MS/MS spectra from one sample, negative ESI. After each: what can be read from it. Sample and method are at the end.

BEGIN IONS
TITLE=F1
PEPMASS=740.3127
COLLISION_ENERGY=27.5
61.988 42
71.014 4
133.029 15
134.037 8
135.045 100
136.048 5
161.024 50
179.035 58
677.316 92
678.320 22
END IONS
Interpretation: No formula scored well. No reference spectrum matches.

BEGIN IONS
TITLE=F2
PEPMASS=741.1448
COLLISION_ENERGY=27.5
96.960 13
121.029 100 C7H5O2-
122.033 4
165.019 75 C8H5O4-
166.022 3
357.061 10
741.144 8 precursor
END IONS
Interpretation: [M-H]- of C38H30O16; best candidate, uncertain: O=C(O)c1ccc(C(=O)OCCOC(=O)c2ccc(C(=O)OCCOC(=O)c3ccc(C(=O)OCCOC(=O)c4ccc(C(=O)O)cc4)cc3)cc2)cc1. Confidence 0.56.
Ranked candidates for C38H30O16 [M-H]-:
  O=C(O)c1ccc(C(=O)OCCOC(=O)c2ccc(C(=O)OCCOC(=O)c3ccc(C(=O)OCCOC(=O)c4ccc(C(=O)O)cc4)cc3)cc2)cc1 (56%)
  O=C(O)c1cccc(C(=O)OCCOC(=O)c2cccc(C(=O)OCCOC(=O)c3cccc(C(=O)OCCOC(=O)c4cccc(C(=O)O)c4)c3)c2)c1 (in silico) (3%)
  other (41%)

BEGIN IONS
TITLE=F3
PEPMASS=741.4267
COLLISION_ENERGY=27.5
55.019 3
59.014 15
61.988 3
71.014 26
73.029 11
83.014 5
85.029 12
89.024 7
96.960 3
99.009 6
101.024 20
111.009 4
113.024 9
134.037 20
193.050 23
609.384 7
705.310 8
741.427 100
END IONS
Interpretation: Mass differences fit C5H8O4 to 609.384. By mass alone: 113.024 C5H5O3-, 111.009 C5H3O3-, 101.024 C4H5O3-, 99.009 C4H3O3-, 89.024 C3H5O3-, 85.029 C4H5O2-, 83.014 C4H3O2-, 73.029 C3H5O2-, 71.014 C3H3O2-, 59.014 C2H3O2-, 55.019 C3H3O-. No formula scored well. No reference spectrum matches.

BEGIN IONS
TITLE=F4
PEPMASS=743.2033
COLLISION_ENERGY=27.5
59.014 29 C2H3O2-
71.014 20 C3H3O2-
73.029 24 C3H5O2-
83.014 6 C4H3O2-
85.029 4 C4H5O2-
89.024 9 C3H5O3-
101.024 18 C4H5O3-
113.024 9 C5H5O3-
135.045 49 C8H7O2-
161.024 6 C9H5O3-
173.045 5 C7H9O5-
179.035 8 C9H7O4-
191.056 12 C7H11O6-
297.097 9
315.108 30 C14H19O8-
353.087 7
357.119 100
358.122 11
END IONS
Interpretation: Tentative composition C32H39O20-. Confidence 0.80.

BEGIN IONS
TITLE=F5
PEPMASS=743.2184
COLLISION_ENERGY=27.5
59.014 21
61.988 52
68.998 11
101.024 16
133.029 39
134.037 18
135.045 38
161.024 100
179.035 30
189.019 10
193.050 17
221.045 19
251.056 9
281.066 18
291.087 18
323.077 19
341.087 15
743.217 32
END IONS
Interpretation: By mass alone: 101.024 C4H5O3-, 59.014 C2H3O2-. No formula scored well. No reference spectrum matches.

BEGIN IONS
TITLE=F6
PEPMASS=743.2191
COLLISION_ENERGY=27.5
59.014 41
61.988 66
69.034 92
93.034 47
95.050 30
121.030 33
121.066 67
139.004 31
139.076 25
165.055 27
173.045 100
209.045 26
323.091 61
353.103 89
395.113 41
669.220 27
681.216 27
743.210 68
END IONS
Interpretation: Mass differences fit C2H2O3 to 669.220. By mass alone: 121.066 C8H9O-, 95.050 C6H7O-, 93.034 C6H5O-, 69.034 C4H5O-, 59.014 C2H3O2-. No formula scored well. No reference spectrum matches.

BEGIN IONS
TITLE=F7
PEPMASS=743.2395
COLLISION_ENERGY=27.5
59.014 46 C2H3O2-
68.998 25 C3HO2-
71.014 28 C3H3O2-
85.029 29 C4H5O2-
89.024 16 C3H5O3-
101.024 43 C4H5O3-
111.009 16 C5H3O3-
113.024 72 C5H5O3-
135.045 18 C8H7O2-
151.076 19 C9H11O2-
161.024 32 C9H5O3-
161.045 28 C6H9O5-
163.040 18 C9H7O3-
189.019 33
195.066 23 C10H11O4-
221.045 25 C11H9O5-
291.087 50
359.113 100
END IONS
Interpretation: Likely formula C33H44O19 ([M-H]-, ion C33H43O19-). Confidence 0.95.
Ranked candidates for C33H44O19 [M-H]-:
  COC(=O)C1=COC(OC2OC(CO)C(O)C(OC3OC(CO)C(O)C(O)C3O)C2O)C(=CCOC(C)=O)C1CC(=O)OCCc1ccc(O)cc1 (44%)
  other (56%)

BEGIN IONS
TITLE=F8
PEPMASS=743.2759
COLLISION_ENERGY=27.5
59.014 9 C2H3O2-
61.988 11
67.019 8 C4H3O-
68.998 9 C3HO2-
71.014 7 C3H3O2-
93.034 46 C6H5O-
101.024 11 C4H5O3-
111.009 8 C5H3O3-
111.045 7 C6H7O2-
121.029 13 C7H5O2-
135.045 7 C8H7O2-
137.024 8 C7H5O3-
149.024 14 C8H5O3-
173.045 100 C7H9O5-
183.102 14 C10H15O3-
223.061 8 C11H11O5-
569.223 34
743.271 23 precursor
END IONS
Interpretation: Tentative composition C34H47O18-. Confidence 0.59.

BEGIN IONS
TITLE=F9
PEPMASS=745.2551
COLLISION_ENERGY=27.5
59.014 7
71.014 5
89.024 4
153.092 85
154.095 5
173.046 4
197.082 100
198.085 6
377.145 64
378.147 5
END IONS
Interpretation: By mass alone: 59.014 C2H3O2-. No formula scored well. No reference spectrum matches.

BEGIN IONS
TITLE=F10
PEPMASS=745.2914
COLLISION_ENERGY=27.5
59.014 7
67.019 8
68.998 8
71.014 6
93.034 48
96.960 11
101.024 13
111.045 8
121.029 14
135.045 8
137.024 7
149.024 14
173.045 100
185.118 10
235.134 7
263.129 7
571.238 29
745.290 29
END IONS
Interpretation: By mass alone: 121.029 C7H5O2-, 111.045 C6H7O2-, 101.024 C4H5O3-, 93.034 C6H5O-, 71.014 C3H3O2-, 67.019 C4H3O-, 59.014 C2H3O2-. No formula scored well. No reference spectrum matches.

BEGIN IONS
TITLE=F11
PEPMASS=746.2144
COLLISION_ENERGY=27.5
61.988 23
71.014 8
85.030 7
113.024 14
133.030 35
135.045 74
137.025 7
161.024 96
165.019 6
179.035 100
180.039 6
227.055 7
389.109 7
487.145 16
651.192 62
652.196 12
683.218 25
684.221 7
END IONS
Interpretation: By mass alone: 113.024 C5H5O3-, 85.030 C4H5O2-, 71.014 C3H3O2-. No formula scored well. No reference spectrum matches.

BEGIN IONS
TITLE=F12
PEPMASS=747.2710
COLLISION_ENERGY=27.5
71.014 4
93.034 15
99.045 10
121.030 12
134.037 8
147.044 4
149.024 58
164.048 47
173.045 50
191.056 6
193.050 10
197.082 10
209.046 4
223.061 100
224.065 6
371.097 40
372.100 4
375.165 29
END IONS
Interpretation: By mass alone: 99.045 C5H7O2-, 93.034 C6H5O-. No formula scored well. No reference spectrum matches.

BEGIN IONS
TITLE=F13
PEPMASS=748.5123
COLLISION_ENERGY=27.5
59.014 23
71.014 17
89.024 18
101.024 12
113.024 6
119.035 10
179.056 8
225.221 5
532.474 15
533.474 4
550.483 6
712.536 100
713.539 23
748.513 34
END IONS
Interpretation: The ion is C40H75ClNO9-.

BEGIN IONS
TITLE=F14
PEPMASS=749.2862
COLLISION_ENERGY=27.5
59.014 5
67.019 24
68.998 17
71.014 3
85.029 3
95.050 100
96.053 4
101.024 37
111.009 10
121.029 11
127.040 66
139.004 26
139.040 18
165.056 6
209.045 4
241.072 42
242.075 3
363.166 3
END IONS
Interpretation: By mass alone: 127.040 C6H7O3-, 121.029 C7H5O2-, 111.009 C5H3O3-, 101.024 C4H5O3-, 95.050 C6H7O-, 67.019 C4H3O-. No formula scored well. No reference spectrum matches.

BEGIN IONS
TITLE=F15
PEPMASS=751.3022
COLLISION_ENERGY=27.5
59.014 60 C2H3O2-
69.034 27 C4H5O-
71.014 45 C3H3O2-
89.024 55 C3H5O3-
95.050 29 C6H7O-
101.024 40 C4H5O3-
111.009 17 C5H3O3-
113.024 18 C5H5O3-
119.035 21 C4H7O4-
121.029 100 C7H5O2-
123.045 21 C7H7O2-
139.003 17
165.055 17 C9H9O3-
179.056 53 C6H11O6-
179.071 11 C10H11O3-
223.061 40
371.098 46
403.124 61
END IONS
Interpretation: Tentative composition C33H51O19-. Confidence 0.57.

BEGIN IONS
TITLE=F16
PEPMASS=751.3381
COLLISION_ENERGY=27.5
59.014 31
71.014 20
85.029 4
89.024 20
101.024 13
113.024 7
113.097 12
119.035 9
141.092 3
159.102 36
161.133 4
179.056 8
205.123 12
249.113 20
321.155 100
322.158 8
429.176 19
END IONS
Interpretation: By mass alone: 113.097 C7H13O-, 113.024 C5H5O3-, 101.024 C4H5O3-, 89.024 C3H5O3-, 71.014 C3H3O2-, 59.014 C2H3O2-. No formula scored well. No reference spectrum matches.

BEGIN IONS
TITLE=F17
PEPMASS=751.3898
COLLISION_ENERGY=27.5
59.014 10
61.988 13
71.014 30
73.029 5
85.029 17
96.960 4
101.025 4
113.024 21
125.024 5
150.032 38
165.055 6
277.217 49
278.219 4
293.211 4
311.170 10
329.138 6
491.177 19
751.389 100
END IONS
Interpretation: By mass alone: 125.024 C6H5O3-, 113.024 C5H5O3-, 101.025 C4H5O3-, 85.029 C4H5O2-, 73.029 C3H5O2-, 71.014 C3H3O2-, 59.014 C2H3O2-. No formula scored well. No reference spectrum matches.

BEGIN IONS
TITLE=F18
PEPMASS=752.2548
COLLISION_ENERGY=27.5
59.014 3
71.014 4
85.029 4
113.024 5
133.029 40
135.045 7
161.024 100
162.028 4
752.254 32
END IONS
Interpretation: No formula scored well. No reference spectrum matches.

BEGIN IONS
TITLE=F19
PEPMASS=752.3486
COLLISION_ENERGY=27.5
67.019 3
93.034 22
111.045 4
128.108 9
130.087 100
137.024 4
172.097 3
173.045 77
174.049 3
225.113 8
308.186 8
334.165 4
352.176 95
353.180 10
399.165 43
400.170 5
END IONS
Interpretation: By mass alone: 130.087 C6H12NO2-, 128.108 C7H14NO-, 93.034 C6H5O-. No formula scored well. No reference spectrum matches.

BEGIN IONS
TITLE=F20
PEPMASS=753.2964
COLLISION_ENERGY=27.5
67.019 6 C4H3O-
71.014 3
87.009 4
93.034 39 C6H5O-
111.045 7 C6H7O2-
134.037 21 C8H6O2-•
137.024 4 C7H5O3-
155.035 4 C7H7O4-
173.045 100 C7H9O5-
174.049 4
191.056 55 C7H11O6-
193.050 15 C10H9O4-
367.103 52
368.106 5
END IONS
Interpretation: Tentative composition C36H49O17-. Confidence 0.51.

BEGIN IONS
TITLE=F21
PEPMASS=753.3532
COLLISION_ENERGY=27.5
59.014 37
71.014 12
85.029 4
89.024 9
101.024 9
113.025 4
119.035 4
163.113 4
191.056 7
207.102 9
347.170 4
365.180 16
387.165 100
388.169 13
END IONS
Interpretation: By mass alone: 101.024 C4H5O3-, 89.024 C3H5O3-, 71.014 C3H3O2-, 59.014 C2H3O2-. No formula scored well. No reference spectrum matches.

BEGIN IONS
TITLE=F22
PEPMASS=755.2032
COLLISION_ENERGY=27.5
59.014 31 C2H3O2-
71.014 22 C3H3O2-
73.029 23 C3H5O2-
83.014 6 C4H3O2-
89.024 8 C3H5O3-
93.034 8 C6H5O-
101.024 17 C4H5O3-
113.024 9 C5H5O3-
135.045 53 C8H7O2-
173.045 16 C7H9O5-
179.035 10 C9H7O4-
191.056 18 C7H11O6-
297.098 10
315.108 25
341.124 6 C16H21O8-
353.088 12 C16H17O9-
357.119 100
358.122 10
END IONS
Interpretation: Tentative composition C33H39O20-. Confidence 0.61.

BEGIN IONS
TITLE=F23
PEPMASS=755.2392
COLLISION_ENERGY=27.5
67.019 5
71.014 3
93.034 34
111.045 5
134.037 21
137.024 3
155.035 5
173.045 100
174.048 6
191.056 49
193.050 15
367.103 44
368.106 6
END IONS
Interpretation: By mass alone: 111.045 C6H7O2-, 93.034 C6H5O-, 67.019 C4H3O-. Ranked ion formulas (unconfirmed): C28H44N4O18P-, score 0.16. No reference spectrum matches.

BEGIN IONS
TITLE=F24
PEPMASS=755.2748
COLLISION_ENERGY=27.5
59.014 8 C2H3O2-
67.019 5 C4H3O-
71.014 6 C3H3O2-
93.034 31 C6H5O-
111.045 5 C6H7O2-
134.037 22 C8H6O2-•
137.024 5 C7H5O3-
155.035 4 C7H7O4-
173.045 100 C7H9O5-
174.048 4
191.056 34 C7H11O6-
193.050 16 C10H9O4-
367.103 36
368.106 5
387.165 25
END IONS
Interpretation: Tentative composition C35H47O18-. Confidence 0.63.

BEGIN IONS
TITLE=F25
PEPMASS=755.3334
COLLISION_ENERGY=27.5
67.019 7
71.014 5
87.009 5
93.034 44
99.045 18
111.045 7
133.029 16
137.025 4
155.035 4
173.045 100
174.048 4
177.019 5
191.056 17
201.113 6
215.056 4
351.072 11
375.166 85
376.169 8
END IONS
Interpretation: By mass alone: 111.045 C6H7O2-, 99.045 C5H7O2-, 93.034 C6H5O-, 87.009 C3H3O3-, 67.019 C4H3O-. No formula scored well. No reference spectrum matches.

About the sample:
Species named by the depositors: Osmanthus fragrans
Mass spectrometer: Q Exactive
Data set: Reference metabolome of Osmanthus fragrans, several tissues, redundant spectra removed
